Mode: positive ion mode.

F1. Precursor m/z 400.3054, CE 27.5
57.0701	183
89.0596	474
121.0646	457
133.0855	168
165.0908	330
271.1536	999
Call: [M+NH4]+ of C22H38O5, probably Triton X-45(n=4), CC(C)(C)CC(C)(C)c1ccc(OCCOCCOCCOCCO)cc1. Confidence 0.79.
Structure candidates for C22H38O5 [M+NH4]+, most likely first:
  Triton X-45(n=4), CC(C)(C)CC(C)(C)c1ccc(OCCOCCOCCOCCO)cc1 79%
  other 21%
Peak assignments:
  271.1536: C14H23O5+ from *c1ccc(OCCOCCOCCOCCO)cc1
  165.0908: C10H13O2+
  121.0646: C8H9O+
  57.0701: C4H9+ from *C(C)(C)C

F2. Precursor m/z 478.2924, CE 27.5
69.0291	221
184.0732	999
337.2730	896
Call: Best ion formula, uncertain: C23H45NO7P+. Confidence 0.81.
Peak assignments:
  337.2730: C21H37O3+

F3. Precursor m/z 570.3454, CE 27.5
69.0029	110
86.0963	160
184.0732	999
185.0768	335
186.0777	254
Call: Likely the lipid LPC 22:6 (C30H50NO7P, [M+H]+). The selected precursor is its M+2 isotope peak. Confidence 0.71.

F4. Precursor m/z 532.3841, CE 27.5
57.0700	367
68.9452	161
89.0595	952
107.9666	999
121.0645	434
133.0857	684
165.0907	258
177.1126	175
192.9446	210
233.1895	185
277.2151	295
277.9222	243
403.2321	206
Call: Ion formula C28H54NO8+; adduct and structure open. Confidence 0.99.
Peak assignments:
  403.2321: C20H35O8+
  277.2151: C18H29O2+
  233.1895: C16H25O+
  165.0907: C10H13O2+
  121.0645: C8H9O+
  57.0700: C4H9+

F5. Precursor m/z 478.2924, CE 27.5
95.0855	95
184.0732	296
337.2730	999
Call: Ion formula C23H45NO7P+; adduct and structure open. Likely class: Glycerophospholipids. Confidence 0.99.
Peak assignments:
  337.2730: C21H37O3+
  95.0855: C7H11+

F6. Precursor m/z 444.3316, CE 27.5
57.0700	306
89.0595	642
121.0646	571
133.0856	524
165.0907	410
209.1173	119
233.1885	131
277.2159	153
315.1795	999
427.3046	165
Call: [M+NH4]+ of C24H42O6, probably CC(C)(C)CC(C)(C)c1ccc(OCCOCCOCCOCCOCCO)cc1. Confidence 0.77.
Structure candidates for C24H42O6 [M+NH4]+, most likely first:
  CC(C)(C)CC(C)(C)c1ccc(OCCOCCOCCOCCOCCO)cc1 77%
  other 23%
Peak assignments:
  427.3046: C24H43O6+ (NH3 lost)
  315.1795: C16H27O6+ from *c1ccc(OCCOCCOCCOCCOCCO)cc1
  209.1173: C12H17O3+
  165.0907: C10H13O2+
  121.0646: C8H9O+
  57.0700: C4H9+ from *C(C)(C)C

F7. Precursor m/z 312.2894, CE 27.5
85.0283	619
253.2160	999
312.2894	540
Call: Ion formula C19H38NO2+; adduct and structure open. Confidence 0.98.
Peak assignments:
  312.2894: C19H38NO2+ precursor
  253.2160: C16H29O2+ (C3H9N lost)
  85.0283: C4H5O2+

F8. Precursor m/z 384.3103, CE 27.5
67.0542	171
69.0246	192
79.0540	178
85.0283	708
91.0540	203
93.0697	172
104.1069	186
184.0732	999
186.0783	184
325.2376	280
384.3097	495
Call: Losses from the precursor: C3H9N to 325.2376. Low-mass fragments fit 104.1069 C5H14NO+, 93.0697 C7H9+, 91.0540 C7H7+, 85.0283 C4H5O2+, 79.0540 C6H7+, 67.0542 C5H7+. Often a marker: 104.1069 (choline), 91.0540 (benzyl or tropylium); isomers are possible.
